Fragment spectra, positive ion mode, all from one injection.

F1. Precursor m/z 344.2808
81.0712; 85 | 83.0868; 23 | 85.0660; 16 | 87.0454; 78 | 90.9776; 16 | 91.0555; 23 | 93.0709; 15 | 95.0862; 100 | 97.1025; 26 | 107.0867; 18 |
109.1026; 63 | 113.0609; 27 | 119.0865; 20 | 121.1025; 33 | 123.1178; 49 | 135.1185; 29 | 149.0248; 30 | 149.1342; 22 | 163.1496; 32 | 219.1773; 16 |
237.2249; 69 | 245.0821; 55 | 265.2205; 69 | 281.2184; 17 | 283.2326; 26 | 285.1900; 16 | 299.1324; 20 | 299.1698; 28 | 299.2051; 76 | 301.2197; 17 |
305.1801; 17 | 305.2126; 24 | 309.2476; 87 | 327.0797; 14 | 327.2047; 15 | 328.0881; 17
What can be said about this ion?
Tentative composition C19H38NO4+. A better scan would help confirm this. Observed at 313 s.

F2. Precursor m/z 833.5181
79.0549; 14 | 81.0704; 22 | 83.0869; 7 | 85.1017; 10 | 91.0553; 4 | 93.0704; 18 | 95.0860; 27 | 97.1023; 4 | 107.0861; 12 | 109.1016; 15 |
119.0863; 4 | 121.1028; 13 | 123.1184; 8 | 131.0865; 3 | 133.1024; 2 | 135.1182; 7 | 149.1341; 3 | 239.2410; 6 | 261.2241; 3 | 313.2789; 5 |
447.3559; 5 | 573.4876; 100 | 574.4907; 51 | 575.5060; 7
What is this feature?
A weak lead: PI 34:3, C43H77O13P, [M+H]+. Observed at 314 s.
Annotated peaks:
  79.0549 C6H7+
  81.0704 C6H9+
  85.1017 C6H13+
  93.0704 C7H9+
  95.0860 C7H11+
  97.1023 C7H13+
  107.0861 C8H11+
  109.1016 C8H13+
  135.1182 C10H15+
  573.4876 C37H65O4+
  575.5060 C37H67O4+

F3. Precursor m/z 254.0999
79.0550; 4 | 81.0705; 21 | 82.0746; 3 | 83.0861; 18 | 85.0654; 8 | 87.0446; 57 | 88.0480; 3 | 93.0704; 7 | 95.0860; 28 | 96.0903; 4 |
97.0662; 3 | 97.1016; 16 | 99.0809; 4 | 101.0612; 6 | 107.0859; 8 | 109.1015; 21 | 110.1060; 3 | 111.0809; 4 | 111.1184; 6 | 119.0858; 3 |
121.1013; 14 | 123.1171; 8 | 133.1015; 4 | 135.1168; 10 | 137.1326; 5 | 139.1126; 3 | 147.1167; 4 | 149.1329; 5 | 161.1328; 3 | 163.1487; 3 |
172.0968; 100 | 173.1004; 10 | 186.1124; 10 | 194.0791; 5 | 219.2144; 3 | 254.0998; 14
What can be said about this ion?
[M+Na]+ of C10H17NO5; a weak lead is 2-[acetyl(2-acetyloxyethyl)amino]ethyl acetate, CC(=O)OCCN(CCOC(C)=O)C(C)=O or something close to it. Observed at 316 s.
Chance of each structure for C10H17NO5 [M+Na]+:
  2-[acetyl(2-acetyloxyethyl)amino]ethyl acetate, CC(=O)OCCN(CCOC(C)=O)C(C)=O, p=0.38
  something else, p=0.62
Annotated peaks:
  79.0550 C6H7+
  81.0705 C6H9+
  83.0861 C6H11+
  85.0654 C5H9O+
  87.0446 C4H7O2+
  93.0704 C7H9+
  95.0860 C7H11+
  97.1016 C7H13+
  99.0809 C6H11O+
  107.0859 C8H11+
  109.1015 C8H13+
  121.1013 C9H13+
  123.1171 C9H15+
  172.0968 C8H14NO3+ (C2H3NaO2 lost)
  186.1124 C9H16NO3+ (CHNaO2 lost)
  194.0791 C8H13NNaO3+ (C2H4O2 lost)
  254.0998 precursor

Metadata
Source: Zea mays
Instrument: Q-Exactive
This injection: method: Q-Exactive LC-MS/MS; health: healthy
Project: 3D-Maize I
